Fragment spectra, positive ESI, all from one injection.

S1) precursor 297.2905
97.1013 = 3, 111.1170 = 2, 209.0791 = 3, 251.0905 = 2, 254.2849 = 100 <C17H36N+ loss of HNCO>, 280.2641 = 5 <C18H34NO+ loss of NH3>, 297.2911 = 67 <C18H37N2O+ (precursor)>
What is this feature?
Tentatively [(Z)-heptadec-8-enyl]urea, CCCCCCCCC=CCCCCCCCNC(N)=O or a related isomer (C18H36N2O, [M+H]+). Confidence 0.65. tR 649 s.
Structure candidates for C18H36N2O [M+H]+, most likely first: 0.65 [(Z)-heptadec-8-enyl]urea, CCCCCCCCC=CCCCCCCCNC(N)=O; 0.35 not listed

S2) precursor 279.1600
149.0237 = 100 <C8H5O3+>, 185.0869 = 2, 279.1570 = 7 <C16H23O4+ (precursor)>
What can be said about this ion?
Ion C16H23O4+, likely [M+H]+ of C16H22O4; structure open. Confidence 0.83. tR 681 s.
Structure candidates for C16H22O4 [M+H]+, most likely first: 0.34 Dibutyl phthalate, CCCCOC(=O)c1ccccc1C(=O)OCCCC; 0.05 Octyl hydrogen phthalate, CCCCCCCCOC(=O)c1ccccc1C(=O)O; 0.05 Diisobutyl phthalate, CC(C)COC(=O)c1ccccc1C(=O)OCC(C)C; 0.56 not listed

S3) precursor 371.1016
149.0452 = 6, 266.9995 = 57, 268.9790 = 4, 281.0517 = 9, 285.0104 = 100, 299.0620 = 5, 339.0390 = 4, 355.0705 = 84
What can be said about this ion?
Reads as siloxane background ion. A better scan would help confirm this. Confidence 0.93. tR 664 s.

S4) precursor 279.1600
149.0227 = 24 <C8H5O3+>, 167.0327 = 16, 203.8701 = 2, 205.0867 = 100 <C12H13O3+ loss of C4H10O>, 221.1283 = 2, 261.1427 = 7
Which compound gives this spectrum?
Tentatively Dibutyl phthalate, CCCCOC(=O)c1ccccc1C(=O)OCCCC or a related isomer (C16H22O4, [M+H]+). Confidence 0.53. tR 681 s.
Structure candidates for C16H22O4 [M+H]+, most likely first: 0.53 Dibutyl phthalate, CCCCOC(=O)c1ccccc1C(=O)OCCCC; 0.47 not listed

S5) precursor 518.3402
93.9746 = 2, 101.0973 = 3, 161.9318 = 3, 165.1794 = 4, 211.9146 = 3, 333.1230 = 8, 389.1891 = 100 <C22H30O4P+>, 411.4496 = 4, 413.7470 = 3, 445.2515 = 80 <C26H38O4P+ loss of C4H11N>, 501.3152 = 41 <C30H46O4P+ loss of NH3>, 503.1322 = 3
Identity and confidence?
Ion formula probably C30H49NO4P+. Another ion of the same compound would help confirm this. Confidence 0.64. tR 677 s.

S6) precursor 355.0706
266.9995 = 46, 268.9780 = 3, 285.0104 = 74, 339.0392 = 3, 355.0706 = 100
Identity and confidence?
Reads as siloxane background ion. Confidence 0.95. tR 666 s.

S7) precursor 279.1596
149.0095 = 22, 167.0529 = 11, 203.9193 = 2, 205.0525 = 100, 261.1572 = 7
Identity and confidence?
Ion formula probably C16H23O4+. A better scan would help confirm this. Some main peaks are unassigned, so the spectrum may be mixed. tR 671 s.

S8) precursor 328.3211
95.0856 = 11 <C7H11+>, 97.1016 = 5 <C7H13+>, 109.1016 = 9 <C8H13+>, 111.1167 = 3, 123.1175 = 6 <C9H15+>, 137.0235 = 8, 137.1314 = 3, 215.0710 = 23, 216.0745 = 8, 267.2691 = 7 <C18H35O+ loss of C2H7NO>, 310.3114 = 30 <C20H40NO+ loss of H2O>, 311.2954 = 100 <C20H39O2+ loss of NH3>, 328.3220 = 100 <C20H42NO2+ (precursor)>
Best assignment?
Tentatively NAE 18:0, CCCCCCCCCCCCCCCCCC(=O)NCCO or a related isomer (C20H41NO2, [M+H]+). Confidence 0.70. tR 656 s.
Structure candidates for C20H41NO2 [M+H]+, most likely first: 0.70 NAE 18:0, CCCCCCCCCCCCCCCCCC(=O)NCCO; 0.30 not listed

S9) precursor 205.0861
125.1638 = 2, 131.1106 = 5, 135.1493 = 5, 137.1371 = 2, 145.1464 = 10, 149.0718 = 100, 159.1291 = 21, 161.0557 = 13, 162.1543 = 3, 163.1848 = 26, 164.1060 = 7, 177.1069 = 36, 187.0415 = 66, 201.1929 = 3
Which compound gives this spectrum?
Ion formula probably C12H13O3+. A better scan would help confirm this. Some main peaks are unassigned, so the spectrum may be mixed. tR 657 s.

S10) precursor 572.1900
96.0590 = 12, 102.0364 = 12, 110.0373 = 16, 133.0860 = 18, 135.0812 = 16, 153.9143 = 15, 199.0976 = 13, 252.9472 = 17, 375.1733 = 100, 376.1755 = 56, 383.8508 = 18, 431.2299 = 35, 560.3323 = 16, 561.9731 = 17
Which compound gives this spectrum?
Low-mass fragments fit 135.0812 C9H11O+. Formula candidates: C25H35NO12P+, score 0.15. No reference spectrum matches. tR 671 s.

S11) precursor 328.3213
95.0855 = 12 <C7H11+>, 97.1011 = 7 <C7H13+>, 109.1013 = 8 <C8H13+>, 111.1169 = 3, 123.1171 = 5 <C9H15+>, 137.1331 = 2, 249.2577 = 2, 267.2690 = 6 <C18H35O+ loss of C2H7NO>, 310.3112 = 30 <C20H40NO+ loss of H2O>, 311.2953 = 97 <C20H39O2+ loss of NH3>, 328.3220 = 100 <C20H42NO2+ (precursor)>
Best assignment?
Likely NAE 18:0, CCCCCCCCCCCCCCCCCC(=O)NCCO or a close isomer (C20H41NO2, [M+H]+). Confidence 0.70. tR 643 s.
Structure candidates for C20H41NO2 [M+H]+, most likely first: 0.70 NAE 18:0, CCCCCCCCCCCCCCCCCC(=O)NCCO; 0.30 not listed

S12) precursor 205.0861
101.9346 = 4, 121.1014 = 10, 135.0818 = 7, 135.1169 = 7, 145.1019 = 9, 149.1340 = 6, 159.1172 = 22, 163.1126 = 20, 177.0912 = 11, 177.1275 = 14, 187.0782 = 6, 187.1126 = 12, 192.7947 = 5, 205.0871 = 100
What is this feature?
Ion formula probably C12H13O3+. A better scan would help confirm this. tR 647 s.

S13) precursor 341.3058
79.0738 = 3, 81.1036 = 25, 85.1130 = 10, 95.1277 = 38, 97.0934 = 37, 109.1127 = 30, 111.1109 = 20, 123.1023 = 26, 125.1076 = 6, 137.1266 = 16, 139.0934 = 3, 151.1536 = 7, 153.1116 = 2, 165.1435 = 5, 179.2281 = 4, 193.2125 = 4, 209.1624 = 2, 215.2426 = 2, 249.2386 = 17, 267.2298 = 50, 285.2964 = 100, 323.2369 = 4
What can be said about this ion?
Composition C21H41O3+; not identified further. A better scan would help confirm this. tR 696 s.

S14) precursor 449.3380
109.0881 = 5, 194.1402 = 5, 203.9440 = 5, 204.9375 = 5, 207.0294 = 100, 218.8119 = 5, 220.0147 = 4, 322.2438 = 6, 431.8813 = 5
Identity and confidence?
Ion formula probably C26H45N2O4+. A better scan would help confirm this. Some main peaks are unassigned, so the spectrum may be mixed. tR 689 s.

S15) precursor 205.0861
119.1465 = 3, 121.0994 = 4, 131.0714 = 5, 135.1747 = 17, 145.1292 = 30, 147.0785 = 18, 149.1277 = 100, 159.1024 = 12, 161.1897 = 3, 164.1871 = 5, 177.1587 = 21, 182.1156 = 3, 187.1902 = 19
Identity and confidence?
Ion formula probably C12H13O3+. A better scan would help confirm this. Some main peaks are unassigned, so the spectrum may be mixed. tR 648 s.

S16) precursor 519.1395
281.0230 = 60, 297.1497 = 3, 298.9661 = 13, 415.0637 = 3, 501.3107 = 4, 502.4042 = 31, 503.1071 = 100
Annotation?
Reads as siloxane background ion. A better scan would help confirm this. Confidence 0.93. tR 673 s.

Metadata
Organism or sample type: Homo sapiens
MS platform: LTQ Velos ETD
Preparation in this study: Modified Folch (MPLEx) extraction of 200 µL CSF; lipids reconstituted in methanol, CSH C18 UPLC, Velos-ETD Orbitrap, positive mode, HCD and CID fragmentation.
Method: lipidomics LC-MS/MS positive mode
Material: cerebrospinal fluid
Clinical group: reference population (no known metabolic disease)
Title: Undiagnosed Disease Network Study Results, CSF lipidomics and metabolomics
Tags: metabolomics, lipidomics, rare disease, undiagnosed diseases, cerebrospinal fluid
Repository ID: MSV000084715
